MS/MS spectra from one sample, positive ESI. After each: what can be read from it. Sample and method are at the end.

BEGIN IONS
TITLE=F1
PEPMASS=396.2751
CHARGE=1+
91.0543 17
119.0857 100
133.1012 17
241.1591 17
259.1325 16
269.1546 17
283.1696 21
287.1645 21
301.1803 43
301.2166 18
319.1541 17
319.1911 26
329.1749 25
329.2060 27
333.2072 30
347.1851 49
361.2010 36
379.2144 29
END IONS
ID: Best ion formula, uncertain: C22H38NO5+. (p = 0.85). Eluted at 9.8 min.
Structure candidates for C22H34O5 [M+NH4]+, most likely first: Pleuromutilin, C=CC1(C)CC(OC(=O)CO)C2(C)C(C)CCC3(CCC(=O)C32)C(C)C1O (31%); C=CC1(C)CC(OC(=O)CO)C2(C)CCC(C)C3(CCC(=O)C23)C(C)C1O (3%); not listed (66%)
Fragment ions: 91.0543 = C7H7+; 119.0857 = C9H11+; 133.1012 = C10H13+; 283.1696 = C19H23O2+; 301.1803 = C19H25O3+ (C3H13NO2 lost); 301.2166 = C20H29O2+ (C2H9NO3 lost); 319.1911 = C19H27O4+ (C3H11NO lost); 333.2072 = C20H29O4+ (C2H9NO lost)

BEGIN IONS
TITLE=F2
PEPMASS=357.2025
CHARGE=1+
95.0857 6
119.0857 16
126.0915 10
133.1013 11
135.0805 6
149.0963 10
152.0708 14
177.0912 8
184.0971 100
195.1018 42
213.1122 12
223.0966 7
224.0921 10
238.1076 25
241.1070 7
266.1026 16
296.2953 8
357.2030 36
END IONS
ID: Fragments with one fitting formula: 152.0708 C8H10NO2+, 149.0963 C10H13O+, 135.0805 C9H11O+, 133.1013 C10H13+, 126.0915 C7H12NO+, 119.0857 C9H11+, 95.0857 C7H11+. Tentative formulas, best first: C17H29N2O6+ (91% of fragment height). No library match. Eluted at 9.8 min.

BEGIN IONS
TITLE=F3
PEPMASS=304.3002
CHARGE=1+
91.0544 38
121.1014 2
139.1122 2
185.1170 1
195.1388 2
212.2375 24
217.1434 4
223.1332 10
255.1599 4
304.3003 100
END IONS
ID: Composition C21H38N+; not identified further. This scan alone may not settle the call. (p = 0.98). Eluted at 9.8 min.
Fragment ions: 91.0544 = C7H7+; 121.1014 = C9H13+; 212.2375 = C14H30N+ (C7H8 lost); 304.3003 = C21H38N+ precursor

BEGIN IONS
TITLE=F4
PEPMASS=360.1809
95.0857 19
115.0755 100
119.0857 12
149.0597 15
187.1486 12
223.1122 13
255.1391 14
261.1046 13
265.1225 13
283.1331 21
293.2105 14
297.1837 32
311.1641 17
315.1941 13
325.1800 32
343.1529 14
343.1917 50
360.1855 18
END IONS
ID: Best ion formula, uncertain: C20H26NO5+. (p = 0.65). Eluted at 9.8 min.
Fragment ions: 95.0857 = C7H11+; 115.0755 = C6H11O2+; 119.0857 = C9H11+; 149.0597 = C9H9O2+; 187.1486 = C14H19+; 223.1122 = C16H15O+; 255.1391 = C17H19O2+; 265.1225 = C18H17O2+ (C2H9NO3 lost); 283.1331 = C18H19O3+ (C2H7NO2 lost)

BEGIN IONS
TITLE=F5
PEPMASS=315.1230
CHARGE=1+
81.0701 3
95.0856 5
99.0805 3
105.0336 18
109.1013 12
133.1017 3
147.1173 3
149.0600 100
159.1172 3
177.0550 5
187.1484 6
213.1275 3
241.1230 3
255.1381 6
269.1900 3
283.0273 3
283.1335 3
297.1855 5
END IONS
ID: Likely Diethylene glycol dibenzoate, O=C(OCCOCCOC(=O)c1ccccc1)c1ccccc1 (C18H18O5, [M+H]+). (p = 0.75). Eluted at 9.8 min.
Structure candidates for C18H18O5 [M+H]+, most likely first: Diethylene glycol dibenzoate, O=C(OCCOCCOC(=O)c1ccccc1)c1ccccc1 (75%); not listed (25%)
Fragment ions: 95.0856 = C7H11+; 105.0336 = C7H5O+ benzoyl; 109.1013 = C8H13+; 149.0600 = C9H9O2+ (*CCOC(=O)c1ccccc1); 177.0550 = C10H9O3+

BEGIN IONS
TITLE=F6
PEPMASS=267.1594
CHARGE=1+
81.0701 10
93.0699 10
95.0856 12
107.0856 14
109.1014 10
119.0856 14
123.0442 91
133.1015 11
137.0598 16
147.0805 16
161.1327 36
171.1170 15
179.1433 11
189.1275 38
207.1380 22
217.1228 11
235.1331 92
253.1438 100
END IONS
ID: C15H23O4+; most likely C15H22O4 as [M+H]+. No structure assigned. (p = 0.88). Eluted at 9.9 min.
Fragment ions: 81.0701 = C6H9+; 93.0699 = C7H9+; 95.0856 = C7H11+; 107.0856 = C8H11+; 109.1014 = C8H13+; 119.0856 = C9H11+; 123.0442 = C7H7O2+; 133.1015 = C10H13+; 137.0598 = C8H9O2+; 147.0805 = C10H11O+; 161.1327 = C12H17+; 171.1170 = C13H15+ (C2H8O4 lost); 179.1433 = C12H19O+ (C3H4O3 lost); 189.1275 = C13H17O+ (C2H6O3 lost); 207.1380 = C13H19O2+ (C2H4O2 lost); 217.1228 = C14H17O2+ (CH6O2 lost); 235.1331 = C14H19O3+ (CH4O lost); 253.1438 = C14H21O4+ (CH2 lost)

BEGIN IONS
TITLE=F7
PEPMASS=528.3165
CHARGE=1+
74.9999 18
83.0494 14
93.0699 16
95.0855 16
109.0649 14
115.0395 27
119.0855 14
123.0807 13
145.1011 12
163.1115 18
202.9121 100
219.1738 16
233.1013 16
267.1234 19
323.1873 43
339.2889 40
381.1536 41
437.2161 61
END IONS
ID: C27H46NO9+; most likely C27H42O9 as [M+NH4]+. No structure assigned. (p = 0.87). Eluted at 9.9 min.
Fragment ions: 83.0494 = C5H7O+; 93.0699 = C7H9+; 95.0855 = C7H11+; 109.0649 = C7H9O+; 115.0395 = C5H7O3+; 119.0855 = C9H11+; 123.0807 = C8H11O+; 145.1011 = C11H13+; 163.1115 = C11H15O+; 219.1738 = C15H23O+; 233.1013 = C10H17O6+; 267.1234 = C14H19O5+; 339.2889 = C21H39O3+

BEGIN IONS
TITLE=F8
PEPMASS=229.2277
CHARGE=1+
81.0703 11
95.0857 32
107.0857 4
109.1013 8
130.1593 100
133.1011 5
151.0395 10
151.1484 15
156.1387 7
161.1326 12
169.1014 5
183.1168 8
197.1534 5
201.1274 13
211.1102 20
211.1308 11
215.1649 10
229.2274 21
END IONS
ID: C13H29N2O+; most likely C13H28N2O as [M+H]+. No structure assigned. This scan alone may not settle the call. (p = 0.91). Eluted at 9.9 min.
Structure candidates for C13H28N2O [M+H]+, most likely first: 1,1,3-tributylurea, CCCCNC(=O)N(CCCC)CCCC (20%); not listed (80%)
Fragment ions: 81.0703 = C6H9+; 95.0857 = C7H11+; 107.0857 = C8H11+; 109.1013 = C8H13+; 130.1593 = C8H20N+ (C5H9NO lost); 151.1484 = C11H19+ (C2H10N2O lost); 156.1387 = C9H18NO+ (C4H11N lost); 229.2274 = C13H29N2O+ precursor

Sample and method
Source given for the study: Ocean Environmental Samples
MS platform: Q Exactive
Method: Q Exactive LC-MS
Title: 220420 PlumesBlooms EnvMetabOrbi
Repository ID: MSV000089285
